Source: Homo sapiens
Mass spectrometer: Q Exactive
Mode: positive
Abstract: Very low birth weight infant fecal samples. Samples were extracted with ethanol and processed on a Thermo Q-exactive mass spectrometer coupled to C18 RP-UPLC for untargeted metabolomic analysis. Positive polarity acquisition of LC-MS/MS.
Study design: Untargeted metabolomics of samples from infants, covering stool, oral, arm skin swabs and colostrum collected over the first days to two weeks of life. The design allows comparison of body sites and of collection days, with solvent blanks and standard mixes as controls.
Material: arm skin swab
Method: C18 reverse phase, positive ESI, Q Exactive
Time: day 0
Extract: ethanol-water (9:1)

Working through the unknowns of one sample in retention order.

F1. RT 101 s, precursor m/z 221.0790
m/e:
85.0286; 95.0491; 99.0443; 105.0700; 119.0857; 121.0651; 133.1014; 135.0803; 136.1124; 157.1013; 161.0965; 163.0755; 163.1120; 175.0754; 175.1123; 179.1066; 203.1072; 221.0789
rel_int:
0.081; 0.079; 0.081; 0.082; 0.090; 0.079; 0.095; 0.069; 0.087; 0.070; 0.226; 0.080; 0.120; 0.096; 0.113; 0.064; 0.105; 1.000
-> C10H14NaO4+; most likely C10H14O4 as [M+Na]+. No structure assigned.
Assigned peaks: 85.0286 = C4H5O2+; 95.0491 = C6H7O+; 99.0443 = C5H7O2+; 105.0700 = C8H9+; 119.0857 = C9H11+; 121.0651 = C8H9O+; 135.0803 = C9H11O+ loss of CH3NaO3; 163.0755 = C10H11O2+ loss of H3NaO2; 221.0789 = C10H14NaO4+ precursor

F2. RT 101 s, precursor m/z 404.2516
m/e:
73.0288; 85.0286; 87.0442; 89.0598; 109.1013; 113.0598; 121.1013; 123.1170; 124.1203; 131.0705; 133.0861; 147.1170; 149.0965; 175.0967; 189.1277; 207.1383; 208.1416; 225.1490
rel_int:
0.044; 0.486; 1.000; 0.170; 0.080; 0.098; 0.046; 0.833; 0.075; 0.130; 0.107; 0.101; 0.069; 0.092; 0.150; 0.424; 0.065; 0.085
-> By mass alone: 147.1170 C11H15+, 123.1170 C9H15+, 109.1013 C8H13+, 89.0598 C4H9O2+, 87.0442 C4H7O2+, 85.0286 C4H5O2+. Often a marker: 89.0598 (polyethylene glycol unit); isomers are possible. No formula scored well. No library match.

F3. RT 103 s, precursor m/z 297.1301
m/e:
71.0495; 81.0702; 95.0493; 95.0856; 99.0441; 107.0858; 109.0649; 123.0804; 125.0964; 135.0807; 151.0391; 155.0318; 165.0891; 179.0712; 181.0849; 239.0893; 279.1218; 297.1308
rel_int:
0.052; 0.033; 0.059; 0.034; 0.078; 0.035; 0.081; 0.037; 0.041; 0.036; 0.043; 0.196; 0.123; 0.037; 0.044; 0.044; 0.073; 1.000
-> C13H22NaO6+; most likely C13H22O6 as [M+Na]+. No structure assigned.
Assigned peaks: 71.0495 = C4H7O+; 81.0702 = C6H9+; 95.0493 = C6H7O+; 95.0856 = C7H11+; 99.0441 = C5H7O2+; 107.0858 = C8H11+; 109.0649 = C7H9O+; 125.0964 = C8H13O+; 135.0807 = C9H11O+; 151.0391 = C8H7O3+; 155.0318 = C5H8NaO4+; 165.0891 = C8H14NaO2+; 179.0712 = C10H11O3+; 181.0849 = C8H14NaO3+; 239.0893 = C10H16NaO5+ loss of C3H6O; 279.1218 = C13H20NaO5+ loss of H2O; 297.1308 = C13H22NaO6+ precursor

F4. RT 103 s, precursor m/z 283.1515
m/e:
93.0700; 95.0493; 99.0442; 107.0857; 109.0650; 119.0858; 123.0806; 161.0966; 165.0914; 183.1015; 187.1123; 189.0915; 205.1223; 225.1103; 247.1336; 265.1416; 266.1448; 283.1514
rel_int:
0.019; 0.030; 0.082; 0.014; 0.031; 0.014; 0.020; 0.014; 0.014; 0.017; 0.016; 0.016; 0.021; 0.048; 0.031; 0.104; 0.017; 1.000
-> C13H24NaO5+; most likely C13H24O5 as [M+Na]+. No structure assigned. A better scan would help confirm this.
Assigned peaks: 93.0700 = C7H9+; 95.0493 = C6H7O+; 99.0442 = C5H7O2+; 107.0857 = C8H11+; 109.0650 = C7H9O+; 119.0858 = C9H11+; 161.0966 = C11H13O+; 165.0914 = C10H13O2+; 183.1015 = C10H15O3+; 187.1123 = C13H15O+ loss of H9NaO4; 205.1223 = C13H17O2+ loss of H7NaO3; 225.1103 = C10H18NaO4+ loss of C3H6O; 265.1416 = C13H22NaO4+ loss of H2O; 283.1514 = C13H24NaO5+ precursor

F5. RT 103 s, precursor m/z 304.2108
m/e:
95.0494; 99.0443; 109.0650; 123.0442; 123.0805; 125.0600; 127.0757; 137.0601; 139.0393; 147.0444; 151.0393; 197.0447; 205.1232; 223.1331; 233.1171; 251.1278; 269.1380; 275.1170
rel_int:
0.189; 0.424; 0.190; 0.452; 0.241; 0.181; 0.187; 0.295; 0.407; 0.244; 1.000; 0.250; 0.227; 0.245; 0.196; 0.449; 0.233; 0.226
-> No formula scored well. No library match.

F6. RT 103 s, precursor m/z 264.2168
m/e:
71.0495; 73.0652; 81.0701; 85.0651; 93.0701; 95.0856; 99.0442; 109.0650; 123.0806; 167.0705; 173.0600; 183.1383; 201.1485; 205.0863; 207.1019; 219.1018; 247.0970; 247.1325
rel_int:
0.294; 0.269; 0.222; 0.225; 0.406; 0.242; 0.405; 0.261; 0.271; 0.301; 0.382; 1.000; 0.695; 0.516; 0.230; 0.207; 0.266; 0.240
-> C13H30NO4+; most likely C13H26O4 as [M+NH4]+. No structure assigned. A better scan would help confirm this.
Assigned peaks: 71.0495 = C4H7O+; 73.0652 = C4H9O+; 81.0701 = C6H9+; 85.0651 = C5H9O+; 93.0701 = C7H9+; 95.0856 = C7H11+; 99.0442 = C5H7O2+; 109.0650 = C7H9O+; 183.1383 = C11H19O2+ loss of C2H11NO2; 201.1485 = C11H21O3+ loss of C2H9NO

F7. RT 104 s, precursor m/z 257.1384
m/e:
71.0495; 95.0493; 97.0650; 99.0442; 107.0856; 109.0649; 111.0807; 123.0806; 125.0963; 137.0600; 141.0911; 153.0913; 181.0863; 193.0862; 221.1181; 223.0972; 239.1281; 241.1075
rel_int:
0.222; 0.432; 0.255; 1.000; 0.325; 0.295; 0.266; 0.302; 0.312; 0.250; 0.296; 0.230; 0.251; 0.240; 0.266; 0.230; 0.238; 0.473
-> The ion is C13H21O5+. A better scan would help confirm this.
Assigned peaks: 71.0495 = C4H7O+; 95.0493 = C6H7O+; 97.0650 = C6H9O+; 99.0442 = C5H7O2+; 107.0856 = C8H11+; 109.0649 = C7H9O+; 111.0807 = C7H11O+; 125.0963 = C8H13O+; 137.0600 = C8H9O2+; 141.0911 = C8H13O2+; 153.0913 = C9H13O2+; 181.0863 = C10H13O3+ loss of C3H8O2; 193.0862 = C11H13O3+ loss of C2H8O2; 221.1181 = C13H17O3+ loss of 2 H2O; 223.0972 = C12H15O4+ loss of CH6O; 239.1281 = C13H19O4+ loss of H2O; 241.1075 = C12H17O5+ loss of CH4

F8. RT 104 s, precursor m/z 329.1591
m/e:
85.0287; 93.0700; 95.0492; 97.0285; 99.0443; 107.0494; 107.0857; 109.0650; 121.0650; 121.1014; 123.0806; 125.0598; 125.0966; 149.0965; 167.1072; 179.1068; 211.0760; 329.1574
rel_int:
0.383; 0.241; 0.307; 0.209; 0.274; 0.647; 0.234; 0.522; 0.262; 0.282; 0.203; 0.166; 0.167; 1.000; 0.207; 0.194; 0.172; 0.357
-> C16H25O7+; most likely C16H24O7 as [M+H]+. No structure assigned.
Assigned peaks: 85.0287 = C4H5O2+; 93.0700 = C7H9+; 95.0492 = C6H7O+; 97.0285 = C5H5O2+; 99.0443 = C5H7O2+; 107.0494 = C7H7O+; 107.0857 = C8H11+; 109.0650 = C7H9O+; 121.0650 = C8H9O+; 121.1014 = C9H13+; 125.0598 = C7H9O2+; 125.0966 = C8H13O+; 149.0965 = C10H13O+; 167.1072 = C10H15O2+; 179.1068 = C11H15O2+; 211.0760 = C14H11O2+; 329.1574 = C16H25O7+ precursor

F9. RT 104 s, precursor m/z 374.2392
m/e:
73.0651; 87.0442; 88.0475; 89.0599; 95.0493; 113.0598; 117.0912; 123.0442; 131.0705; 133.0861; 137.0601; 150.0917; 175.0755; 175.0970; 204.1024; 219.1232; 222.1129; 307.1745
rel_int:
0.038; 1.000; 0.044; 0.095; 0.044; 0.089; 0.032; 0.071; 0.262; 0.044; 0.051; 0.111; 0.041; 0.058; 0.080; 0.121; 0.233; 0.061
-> C15H36NO9+; most likely C15H32O9 as [M+NH4]+. No structure assigned. A better scan would help confirm this.
Candidates for C15H32O9 [M+NH4]+, with the chance of each: 1,3-bis[2-[2-(2-hydroxyethoxy)ethoxy]ethoxy]propan-2-ol, OCCOCCOCCOCC(O)COCCOCCOCCO: 0.07; OCCOCCOCCOCCOCC(O)COCCOCCO (in silico): 0.04; none of these: 0.89
Assigned peaks: 87.0442 = C4H7O2+; 89.0599 = C4H9O2+; 95.0493 = C6H7O+; 113.0598 = C6H9O2+; 123.0442 = C7H7O2+; 131.0705 = C6H11O3+; 133.0861 = C6H13O3+; 137.0601 = C8H9O2+; 150.0917 = C9H12NO+; 175.0755 = C11H11O2+; 175.0970 = C8H15O4+; 204.1024 = C12H14NO2+; 307.1745 = C14H27O7+ loss of CH9NO2

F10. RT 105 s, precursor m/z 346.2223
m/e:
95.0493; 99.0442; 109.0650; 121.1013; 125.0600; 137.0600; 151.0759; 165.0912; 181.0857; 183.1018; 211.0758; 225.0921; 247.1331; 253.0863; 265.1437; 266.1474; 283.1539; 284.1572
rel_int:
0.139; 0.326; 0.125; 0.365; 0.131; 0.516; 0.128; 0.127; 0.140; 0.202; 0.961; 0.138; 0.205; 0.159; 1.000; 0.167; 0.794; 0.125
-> C17H32NO6+; most likely C17H28O6 as [M+NH4]+. No structure assigned. A better scan would help confirm this.
Assigned peaks: 95.0493 = C6H7O+; 99.0442 = C5H7O2+; 109.0650 = C7H9O+; 121.1013 = C9H13+; 125.0600 = C7H9O2+; 137.0600 = C8H9O2+; 151.0759 = C9H11O2+; 165.0912 = C10H13O2+; 181.0857 = C10H13O3+; 183.1018 = C10H15O3+; 247.1331 = C15H19O3+ loss of C2H13NO3; 265.1437 = C15H21O4+ loss of C2H11NO2; 283.1539 = C15H23O5+ loss of C2H9NO

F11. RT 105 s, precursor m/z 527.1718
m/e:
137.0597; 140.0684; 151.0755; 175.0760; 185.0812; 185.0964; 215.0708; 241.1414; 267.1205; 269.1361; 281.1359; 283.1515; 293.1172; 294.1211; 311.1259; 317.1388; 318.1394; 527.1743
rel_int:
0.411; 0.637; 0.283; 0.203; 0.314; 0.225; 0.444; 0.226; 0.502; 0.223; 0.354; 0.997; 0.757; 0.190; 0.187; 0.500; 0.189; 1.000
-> Best ion formula, uncertain: C22H32NaO13+.
Assigned peaks: 137.0597 = C8H9O2+; 151.0755 = C9H11O2+; 175.0760 = C11H11O2+; 185.0812 = C9H13O4+; 185.0964 = C13H13O+; 215.0708 = C13H11O3+; 241.1414 = C11H22NaO4+; 267.1205 = C12H20NaO5+; 269.1361 = C12H22NaO5+; 281.1359 = C13H22NaO5+; 283.1515 = C13H24NaO5+; 293.1172 = C19H17O3+; 311.1259 = C17H20NaO4+; 317.1388 = C18H21O5+; 527.1743 = C22H32NaO13+ precursor

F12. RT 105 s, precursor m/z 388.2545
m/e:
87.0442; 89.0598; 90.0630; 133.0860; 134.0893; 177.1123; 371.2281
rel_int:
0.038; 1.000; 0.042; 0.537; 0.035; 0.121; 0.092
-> Tentatively Octaethylene glycol, OCCOCCOCCOCCOCCOCCOCCOCCO (C16H34O9, [M+NH4]+). Class: Organooxygen compounds.
Candidates for C16H34O9 [M+NH4]+, with the chance of each: Octaethylene glycol, OCCOCCOCCOCCOCCOCCOCCOCCO: 0.52; none of these: 0.48
Assigned peaks: 89.0598 = C4H9O2+; 133.0860 = C6H13O3+; 177.1123 = C8H17O4+; 371.2281 = C16H35O9+ loss of NH3

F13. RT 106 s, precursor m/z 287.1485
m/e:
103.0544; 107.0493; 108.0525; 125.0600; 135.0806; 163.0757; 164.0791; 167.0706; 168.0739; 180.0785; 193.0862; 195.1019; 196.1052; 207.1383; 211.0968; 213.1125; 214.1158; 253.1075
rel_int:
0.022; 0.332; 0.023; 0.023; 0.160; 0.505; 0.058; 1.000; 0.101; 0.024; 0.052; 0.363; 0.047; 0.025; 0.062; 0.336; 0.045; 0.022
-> C14H23O6+; most likely C14H22O6 as [M+H]+. No structure assigned.
Candidates for C14H22O6 [M+H]+, with the chance of each: COc1cc(CCCO)cc(OC)c1OC(CO)CO: 0.14; none of these: 0.86
Assigned peaks: 107.0493 = C7H7O+; 135.0806 = C9H11O+; 167.0706 = C9H11O3+; 193.0862 = C11H13O3+ loss of C3H10O3; 195.1019 = C11H15O3+ loss of C3H8O3; 211.0968 = C11H15O4+ loss of C3H8O2; 213.1125 = C11H17O4+ loss of C3H6O2

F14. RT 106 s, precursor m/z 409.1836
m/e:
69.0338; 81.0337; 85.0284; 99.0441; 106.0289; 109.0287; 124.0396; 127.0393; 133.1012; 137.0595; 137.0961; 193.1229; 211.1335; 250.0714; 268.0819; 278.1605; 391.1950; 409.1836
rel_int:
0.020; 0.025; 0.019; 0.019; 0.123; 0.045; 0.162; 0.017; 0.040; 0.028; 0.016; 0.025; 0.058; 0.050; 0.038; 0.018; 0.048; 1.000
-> The ion is C19H30NaO8+. A better scan would help confirm this.

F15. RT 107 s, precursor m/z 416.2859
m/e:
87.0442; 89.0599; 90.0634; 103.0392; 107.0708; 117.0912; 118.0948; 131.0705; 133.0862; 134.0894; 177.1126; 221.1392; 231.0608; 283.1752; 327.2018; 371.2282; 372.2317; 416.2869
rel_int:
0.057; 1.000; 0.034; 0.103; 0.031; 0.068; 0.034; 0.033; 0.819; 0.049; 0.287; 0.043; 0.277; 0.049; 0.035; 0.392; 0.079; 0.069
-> C18H42NO9+; most likely C18H38O9 as [M+NH4]+. No structure assigned. Class: Organooxygen compounds.
Candidates for C18H38O9 [M+NH4]+, with the chance of each: 3,6,9,12,15,18,21,24-octaoxahexacosan-1-ol, CCOCCOCCOCCOCCOCCOCCOCCOCCO: 0.41; none of these: 0.59
Assigned peaks: 87.0442 = C4H7O2+; 89.0599 = C4H9O2+; 103.0392 = C4H7O3+; 117.0912 = C6H13O2+; 133.0862 = C6H13O3+; 177.1126 = C8H17O4+; 221.1392 = C10H21O5+; 283.1752 = C12H27O7+; 371.2282 = C16H35O9+ loss of C2H7N; 416.2869 = C18H42NO9+ precursor

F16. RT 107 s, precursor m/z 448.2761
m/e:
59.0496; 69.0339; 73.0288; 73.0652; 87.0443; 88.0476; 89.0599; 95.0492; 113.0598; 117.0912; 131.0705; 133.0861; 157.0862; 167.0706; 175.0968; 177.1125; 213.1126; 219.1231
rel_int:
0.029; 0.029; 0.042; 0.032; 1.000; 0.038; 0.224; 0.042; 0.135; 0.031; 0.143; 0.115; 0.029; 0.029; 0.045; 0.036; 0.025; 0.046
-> Best ion formula, uncertain: C18H42NO11+.
Assigned peaks: 73.0288 = C3H5O2+; 87.0443 = C4H7O2+; 89.0599 = C4H9O2+; 95.0492 = C6H7O+; 113.0598 = C6H9O2+; 131.0705 = C6H11O3+; 133.0861 = C6H13O3+; 175.0968 = C8H15O4+; 219.1231 = C10H19O5+

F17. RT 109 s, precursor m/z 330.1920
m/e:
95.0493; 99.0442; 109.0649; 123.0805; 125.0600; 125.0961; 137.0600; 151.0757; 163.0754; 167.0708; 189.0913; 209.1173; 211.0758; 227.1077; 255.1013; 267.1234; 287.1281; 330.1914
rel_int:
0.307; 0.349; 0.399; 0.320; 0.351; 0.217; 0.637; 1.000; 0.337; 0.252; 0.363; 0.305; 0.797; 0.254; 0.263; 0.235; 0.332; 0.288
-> C16H28NO6+; most likely C16H24O6 as [M+NH4]+. No structure assigned.
Candidates for C16H24O6 [M+NH4]+, with the chance of each: CC(C)(O)C1CC23OC2C2OC(C)(C)C(O)CC24OC4C3O1: 0.12; none of these: 0.88
Assigned peaks: 95.0493 = C6H7O+; 99.0442 = C5H7O2+; 109.0649 = C7H9O+; 125.0600 = C7H9O2+; 125.0961 = C8H13O+; 137.0600 = C8H9O2+; 151.0757 = C9H11O2+; 163.0754 = C10H11O2+; 167.0708 = C9H11O3+; 209.1173 = C12H17O3+; 227.1077 = C15H15O2+; 267.1234 = C14H19O5+ loss of C2H9NO; 330.1914 = C16H28NO6+ precursor

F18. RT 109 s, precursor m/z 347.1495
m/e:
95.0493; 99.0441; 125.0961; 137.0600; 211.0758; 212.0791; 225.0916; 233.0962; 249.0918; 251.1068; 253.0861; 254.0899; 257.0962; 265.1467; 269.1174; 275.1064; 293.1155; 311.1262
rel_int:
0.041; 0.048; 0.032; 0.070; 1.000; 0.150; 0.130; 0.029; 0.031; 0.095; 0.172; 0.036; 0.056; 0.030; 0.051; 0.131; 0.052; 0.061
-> Best ion formula, uncertain: C19H23O6+.
Candidates for C19H22O6 [M+H]+, with the chance of each: Oc1ccc2cc1-c1cc(ccc1O)CC(O)C(O)CC(O)C(O)C2: 0.30; Oc1ccc2cc1-c1cc(ccc1O)CC(O)C(O)C(O)CC(O)C2: 0.07; CC1CC(=O)C2C(C1)CC(O)C1(O)C(O)c3c(O)cccc3C(=O)C21: 0.05; none of these: 0.58
Assigned peaks: 95.0493 = C6H7O+; 99.0441 = C5H7O2+; 137.0600 = C8H9O2+; 211.0758 = C14H11O2+; 225.0916 = C15H13O2+; 251.1068 = C17H15O2+ loss of C2H8O4; 253.0861 = C16H13O3+ loss of C3H10O3; 257.0962 = C19H13O+ loss of H10O5; 269.1174 = C17H17O3+ loss of C2H6O3; 275.1064 = C19H15O2+ loss of H8O4; 311.1262 = C19H19O4+ loss of 2 H2O

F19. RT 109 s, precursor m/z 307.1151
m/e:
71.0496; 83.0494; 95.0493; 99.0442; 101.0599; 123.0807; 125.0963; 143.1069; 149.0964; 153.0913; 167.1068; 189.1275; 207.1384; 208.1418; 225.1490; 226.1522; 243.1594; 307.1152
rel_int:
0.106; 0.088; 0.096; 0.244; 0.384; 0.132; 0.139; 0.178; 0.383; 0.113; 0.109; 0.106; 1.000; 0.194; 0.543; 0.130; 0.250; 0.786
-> C14H20NaO6+; most likely C14H20O6 as [M+Na]+. No structure assigned. Another ion of the same compound would help confirm this.
Assigned peaks: 71.0496 = C4H7O+; 83.0494 = C5H7O+; 95.0493 = C6H7O+; 99.0442 = C5H7O2+; 101.0599 = C5H9O2+; 125.0963 = C8H13O+; 143.1069 = C8H15O2+; 149.0964 = C10H13O+; 153.0913 = C9H13O2+; 167.1068 = C10H15O2+; 189.1275 = C13H17O+; 307.1152 = C14H20NaO6+ precursor

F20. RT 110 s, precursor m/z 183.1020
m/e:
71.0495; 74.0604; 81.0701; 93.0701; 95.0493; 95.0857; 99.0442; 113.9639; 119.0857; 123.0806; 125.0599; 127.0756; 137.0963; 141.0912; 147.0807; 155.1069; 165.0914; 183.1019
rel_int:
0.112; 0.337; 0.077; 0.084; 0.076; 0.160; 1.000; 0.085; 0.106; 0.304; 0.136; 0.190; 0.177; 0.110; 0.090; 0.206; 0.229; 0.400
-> C10H15O3+; most likely C10H14O3 as [M+H]+. No structure assigned.
Assigned peaks: 71.0495 = C4H7O+; 81.0701 = C6H9+; 93.0701 = C7H9+ loss of C3H6O3; 95.0493 = C6H7O+ loss of C4H8O2; 95.0857 = C7H11+ loss of C3H4O3; 99.0442 = C5H7O2+ loss of C5H8O; 119.0857 = C9H11+ loss of CH2O2 + H2O; 125.0599 = C7H9O2+ loss of C3H6O; 127.0756 = C7H11O2+ loss of C3H4O; 137.0963 = C9H13O+ loss of CH2O2; 141.0912 = C8H13O2+ loss of C2H2O; 147.0807 = C10H11O+ loss of 2 H2O; 155.1069 = C9H15O2+ loss of CO; 165.0914 = C10H13O2+ loss of H2O; 183.1019 = C10H15O3+ precursor

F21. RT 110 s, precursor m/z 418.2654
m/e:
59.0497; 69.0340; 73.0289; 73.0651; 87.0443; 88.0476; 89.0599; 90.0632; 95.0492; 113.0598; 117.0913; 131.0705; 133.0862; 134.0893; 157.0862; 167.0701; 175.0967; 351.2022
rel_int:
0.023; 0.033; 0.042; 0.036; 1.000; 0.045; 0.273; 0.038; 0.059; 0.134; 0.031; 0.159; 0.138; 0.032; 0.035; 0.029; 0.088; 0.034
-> Tentatively COC(O)COCCOCCOCCOCCOCCOCCOCCO or a related isomer (C17H36O10, [M+NH4]+).
Candidates for C17H36O10 [M+NH4]+, with the chance of each: COC(O)COCCOCCOCCOCCOCCOCCOCCO: 0.17; none of these: 0.83
Assigned peaks: 73.0289 = C3H5O2+; 87.0443 = C4H7O2+; 89.0599 = C4H9O2+; 95.0492 = C6H7O+; 113.0598 = C6H9O2+; 131.0705 = C6H11O3+; 133.0862 = C6H13O3+; 175.0967 = C8H15O4+

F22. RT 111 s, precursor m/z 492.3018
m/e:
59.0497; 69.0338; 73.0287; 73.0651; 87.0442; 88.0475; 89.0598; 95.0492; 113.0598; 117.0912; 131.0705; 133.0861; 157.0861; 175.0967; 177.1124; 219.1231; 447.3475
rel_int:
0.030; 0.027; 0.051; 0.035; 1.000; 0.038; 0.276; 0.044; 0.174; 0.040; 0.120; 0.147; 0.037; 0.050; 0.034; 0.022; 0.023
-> Tentatively OCCOCCOCCOCCOCCOOCCOCCOCCOCCOCCO or a related isomer (C20H42O12, [M+NH4]+). Class: Organooxygen compounds.
Candidates for C20H42O12 [M+NH4]+, with the chance of each: OCCOCCOCCOCCOCCOOCCOCCOCCOCCOCCO: 0.20; none of these: 0.80
Assigned peaks: 73.0287 = C3H5O2+; 87.0442 = C4H7O2+; 89.0598 = C4H9O2+; 95.0492 = C6H7O+; 113.0598 = C6H9O2+; 131.0705 = C6H11O3+; 133.0861 = C6H13O3+; 175.0967 = C8H15O4+

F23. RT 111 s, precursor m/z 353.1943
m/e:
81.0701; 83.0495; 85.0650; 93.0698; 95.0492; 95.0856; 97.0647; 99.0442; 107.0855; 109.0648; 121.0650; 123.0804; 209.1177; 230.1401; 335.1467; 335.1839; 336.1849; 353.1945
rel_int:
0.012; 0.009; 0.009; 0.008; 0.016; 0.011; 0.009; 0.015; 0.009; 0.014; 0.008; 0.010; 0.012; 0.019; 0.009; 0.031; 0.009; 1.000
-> Best ion formula, uncertain: C17H30NaO6+. A better scan would help confirm this.
Assigned peaks: 81.0701 = C6H9+; 83.0495 = C5H7O+; 85.0650 = C5H9O+; 93.0698 = C7H9+; 95.0492 = C6H7O+; 95.0856 = C7H11+; 97.0647 = C6H9O+; 99.0442 = C5H7O2+; 107.0855 = C8H11+; 109.0648 = C7H9O+; 121.0650 = C8H9O+; 209.1177 = C12H17O3+; 335.1839 = C17H28NaO5+ loss of H2O; 353.1945 = C17H30NaO6+ precursor

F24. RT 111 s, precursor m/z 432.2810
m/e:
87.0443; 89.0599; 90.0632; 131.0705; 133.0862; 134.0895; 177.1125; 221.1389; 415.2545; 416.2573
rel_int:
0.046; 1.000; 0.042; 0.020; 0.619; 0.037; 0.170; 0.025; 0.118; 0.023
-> Likely Nonaethylene glycol, OCCOCCOCCOCCOCCOCCOCCOCCOCCO (C18H38O10, [M+NH4]+). Class: Organooxygen compounds.
Candidates for C18H38O10 [M+NH4]+, with the chance of each: Nonaethylene glycol, OCCOCCOCCOCCOCCOCCOCCOCCOCCO: 0.88; none of these: 0.12
Assigned peaks: 87.0443 = C4H7O2+; 89.0599 = C4H9O2+ (*CCOCCO); 133.0862 = C6H13O3+ (*CCOCCOCCO); 177.1125 = C8H17O4+ (*CCOCCOCCOCCO); 415.2545 = C18H39O10+ loss of NH3

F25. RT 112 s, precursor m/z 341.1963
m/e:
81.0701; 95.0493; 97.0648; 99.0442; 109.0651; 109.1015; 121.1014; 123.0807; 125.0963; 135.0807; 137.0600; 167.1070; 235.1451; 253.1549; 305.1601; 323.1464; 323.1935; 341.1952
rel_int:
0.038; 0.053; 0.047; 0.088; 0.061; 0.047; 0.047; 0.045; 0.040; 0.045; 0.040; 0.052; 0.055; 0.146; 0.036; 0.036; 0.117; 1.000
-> Best ion formula, uncertain: C18H29O6+. A better scan would help confirm this.
Assigned peaks: 81.0701 = C6H9+; 95.0493 = C6H7O+; 97.0648 = C6H9O+; 99.0442 = C5H7O2+; 109.0651 = C7H9O+; 109.1015 = C8H13+; 121.1014 = C9H13+; 125.0963 = C8H13O+; 135.0807 = C9H11O+; 137.0600 = C8H9O2+; 167.1070 = C10H15O2+; 341.1952 = C18H29O6+ precursor
